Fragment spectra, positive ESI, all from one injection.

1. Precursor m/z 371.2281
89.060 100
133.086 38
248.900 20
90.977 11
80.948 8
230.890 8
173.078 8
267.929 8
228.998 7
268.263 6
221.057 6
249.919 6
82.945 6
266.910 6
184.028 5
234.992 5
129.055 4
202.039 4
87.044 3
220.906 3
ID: Tentatively Octaethylene glycol, OCCOCCOCCOCCOCCOCCOCCOCCO (C16H34O9, [M+H]+). (p = 0.67). Collision energy 30.
Structure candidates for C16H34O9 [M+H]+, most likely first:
  Octaethylene glycol, OCCOCCOCCOCCOCCOCCOCCOCCO: 0.67
  none of these: 0.33
Annotated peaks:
  133.086 C6H13O3+
  89.060 C4H9O2+

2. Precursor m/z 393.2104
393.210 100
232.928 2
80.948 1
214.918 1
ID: Composition C16H34NaO9+; not identified further. Another ion of the same compound would help confirm this. Collision energy 25.

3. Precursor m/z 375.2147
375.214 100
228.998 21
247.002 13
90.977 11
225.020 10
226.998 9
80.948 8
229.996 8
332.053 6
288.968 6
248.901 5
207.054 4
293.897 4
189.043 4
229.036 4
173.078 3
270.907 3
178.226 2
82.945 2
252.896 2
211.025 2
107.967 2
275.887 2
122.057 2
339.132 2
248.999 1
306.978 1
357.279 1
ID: Tentative composition C17H36KO6+. Another ion of the same compound would help confirm this. Collision energy 25.

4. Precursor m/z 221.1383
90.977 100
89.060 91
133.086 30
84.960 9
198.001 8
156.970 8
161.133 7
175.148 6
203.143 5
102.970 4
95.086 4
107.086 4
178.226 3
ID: C10H21O5+; most likely C10H20O5 as [M+H]+. No structure assigned. Likely class: Organooxygen compounds. (p = 0.91). Collision energy 20.
Structure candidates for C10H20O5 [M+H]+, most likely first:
  15-Crown-5, C1COCCOCCOCCOCCO1: 0.38
  none of these: 0.62
Annotated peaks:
  133.086 C6H13O3+ loss of C4H8O2
  89.060 C4H9O2+

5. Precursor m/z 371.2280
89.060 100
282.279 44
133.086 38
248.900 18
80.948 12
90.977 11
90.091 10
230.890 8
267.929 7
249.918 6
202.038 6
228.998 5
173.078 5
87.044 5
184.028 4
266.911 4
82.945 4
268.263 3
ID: Tentative composition C16H35O9+. A better scan would help confirm this. (p = 0.80). Collision energy 30.
Annotated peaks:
  133.086 C6H13O3+
  89.060 C4H9O2+
  87.044 C4H7O2+

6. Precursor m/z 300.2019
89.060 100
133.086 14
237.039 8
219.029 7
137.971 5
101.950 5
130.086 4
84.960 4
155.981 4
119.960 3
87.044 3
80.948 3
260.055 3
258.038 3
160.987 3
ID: Tentatively Hexaethylene glycol, OCCOCCOCCOCCOCCOCCO (C12H26O7, [M+NH4]+). Likely class: Organooxygen compounds. A better scan would help confirm this. (p = 0.59). Collision energy 40.
Structure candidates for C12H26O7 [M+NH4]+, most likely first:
  Hexaethylene glycol, OCCOCCOCCOCCOCCOCCO: 0.59
  none of these: 0.41
Annotated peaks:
  133.086 C6H13O3+
  89.060 C4H9O2+

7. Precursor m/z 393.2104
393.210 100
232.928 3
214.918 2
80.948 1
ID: Composition C16H34NaO9+; not identified further. Another ion of the same compound would help confirm this. Collision energy 30.

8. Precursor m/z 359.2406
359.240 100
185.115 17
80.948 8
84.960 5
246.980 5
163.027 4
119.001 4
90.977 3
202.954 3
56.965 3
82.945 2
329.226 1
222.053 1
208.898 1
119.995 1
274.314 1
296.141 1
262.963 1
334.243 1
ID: Tentative composition C17H36NaO6+. Another ion of the same compound would help confirm this. Collision energy 50.

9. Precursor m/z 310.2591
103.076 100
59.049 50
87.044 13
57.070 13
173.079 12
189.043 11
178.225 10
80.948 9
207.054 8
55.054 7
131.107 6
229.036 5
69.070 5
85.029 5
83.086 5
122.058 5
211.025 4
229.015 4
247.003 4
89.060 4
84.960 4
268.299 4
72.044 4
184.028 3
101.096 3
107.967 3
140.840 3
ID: C15H36NO5+; most likely C15H32O5 as [M+NH4]+. No structure assigned. (p = 0.86). Collision energy 30.
Annotated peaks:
  131.107 C7H15O2+
  103.076 C5H11O2+
  87.044 C4H7O2+
  85.029 C4H5O2+
  83.086 C6H11+
  69.070 C5H9+
  59.049 C3H7O+
  57.070 C4H9+
  55.054 C4H7+

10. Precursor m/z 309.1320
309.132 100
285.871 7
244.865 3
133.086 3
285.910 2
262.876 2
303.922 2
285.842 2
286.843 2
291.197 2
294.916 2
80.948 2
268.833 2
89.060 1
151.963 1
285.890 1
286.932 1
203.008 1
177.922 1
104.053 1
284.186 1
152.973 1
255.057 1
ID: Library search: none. No confident formula. Fragments with one fitting formula: 133.086 C6H13O3+, 89.060 C4H9O2+. Collision energy 10.

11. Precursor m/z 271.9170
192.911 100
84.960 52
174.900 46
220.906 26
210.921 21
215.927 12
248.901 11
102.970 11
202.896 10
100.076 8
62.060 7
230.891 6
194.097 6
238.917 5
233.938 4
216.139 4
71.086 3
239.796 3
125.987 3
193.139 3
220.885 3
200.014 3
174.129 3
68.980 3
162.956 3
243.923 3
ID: Likely inorganic or metal-containing ion. (p = 0.80). Collision energy 30.

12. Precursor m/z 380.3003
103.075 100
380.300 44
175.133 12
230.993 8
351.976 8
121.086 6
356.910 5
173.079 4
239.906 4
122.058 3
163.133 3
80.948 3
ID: Tentative composition C19H42NO6+. (p = 0.65). Collision energy 10.
Annotated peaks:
  380.300 C19H42NO6+ precursor
  175.133 C9H19O3+
  121.086 C5H13O3+
  103.075 C5H11O2+

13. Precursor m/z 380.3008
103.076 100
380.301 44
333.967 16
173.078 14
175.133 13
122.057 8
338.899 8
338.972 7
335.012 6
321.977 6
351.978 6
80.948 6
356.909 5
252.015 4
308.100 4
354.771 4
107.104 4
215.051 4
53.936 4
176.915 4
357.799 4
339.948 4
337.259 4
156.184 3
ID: Tentative composition C19H42NO6+. (p = 0.65). Collision energy 10.
Annotated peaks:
  380.301 C19H42NO6+ precursor
  175.133 C9H19O3+
  103.076 C5H11O2+

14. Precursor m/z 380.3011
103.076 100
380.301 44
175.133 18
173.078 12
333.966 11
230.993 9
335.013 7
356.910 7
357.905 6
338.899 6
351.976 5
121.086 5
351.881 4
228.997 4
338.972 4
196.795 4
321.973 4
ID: Tentative composition C19H42NO6+. (p = 0.65). Collision energy 10.
Annotated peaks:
  380.301 C19H42NO6+ precursor
  175.133 C9H19O3+
  121.086 C5H13O3+
  103.076 C5H11O2+

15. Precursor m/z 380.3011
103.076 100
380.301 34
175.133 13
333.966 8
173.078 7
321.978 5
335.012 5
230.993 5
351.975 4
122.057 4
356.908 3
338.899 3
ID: Tentative composition C19H42NO6+. (p = 0.65). Collision energy 10.
Annotated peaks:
  380.301 C19H42NO6+ precursor
  175.133 C9H19O3+
  103.076 C5H11O2+

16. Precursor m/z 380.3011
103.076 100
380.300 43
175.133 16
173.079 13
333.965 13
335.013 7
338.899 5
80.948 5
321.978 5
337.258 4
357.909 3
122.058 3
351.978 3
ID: Tentative composition C19H42NO6+. (p = 0.65). Collision energy 10.
Annotated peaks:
  380.300 C19H42NO6+ precursor
  337.258 C17H37O6+ loss of C2H5N
  175.133 C9H19O3+
  103.076 C5H11O2+

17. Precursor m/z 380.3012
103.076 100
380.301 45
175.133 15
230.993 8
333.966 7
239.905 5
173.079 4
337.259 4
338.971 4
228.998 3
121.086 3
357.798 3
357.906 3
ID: Tentative composition C19H42NO6+. (p = 0.65). Collision energy 10.
Annotated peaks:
  380.301 C19H42NO6+ precursor
  175.133 C9H19O3+
  103.076 C5H11O2+

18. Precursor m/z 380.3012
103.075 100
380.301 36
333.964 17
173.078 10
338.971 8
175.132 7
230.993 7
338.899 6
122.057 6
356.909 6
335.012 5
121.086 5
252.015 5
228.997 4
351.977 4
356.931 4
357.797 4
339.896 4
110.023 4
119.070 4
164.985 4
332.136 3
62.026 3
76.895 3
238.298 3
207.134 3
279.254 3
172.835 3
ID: Tentative composition C19H42NO6+. (p = 0.65). Collision energy 10.
Annotated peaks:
  380.301 C19H42NO6+ precursor
  175.132 C9H19O3+
  121.086 C5H13O3+
  103.075 C5H11O2+

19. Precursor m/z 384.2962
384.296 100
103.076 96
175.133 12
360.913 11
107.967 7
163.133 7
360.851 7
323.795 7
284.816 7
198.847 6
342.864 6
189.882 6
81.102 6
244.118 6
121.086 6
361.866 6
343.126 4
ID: C18H42NO7+; most likely C18H38O7 as [M+NH4]+. No structure assigned. Likely class: Organooxygen compounds. A better scan would help confirm this. (p = 0.88). Collision energy 10.
Structure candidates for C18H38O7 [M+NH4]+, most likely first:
  CCCCOCCOCCOCOCOCCOCCOCCCC (in silico): 0.19
  none of these: 0.81
Annotated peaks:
  384.296 C18H42NO7+ precursor
  175.133 C9H19O3+
  163.133 C8H19O3+
  121.086 C5H13O3+
  103.076 C5H11O2+

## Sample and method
Species named by the depositors: Homo sapiens
Data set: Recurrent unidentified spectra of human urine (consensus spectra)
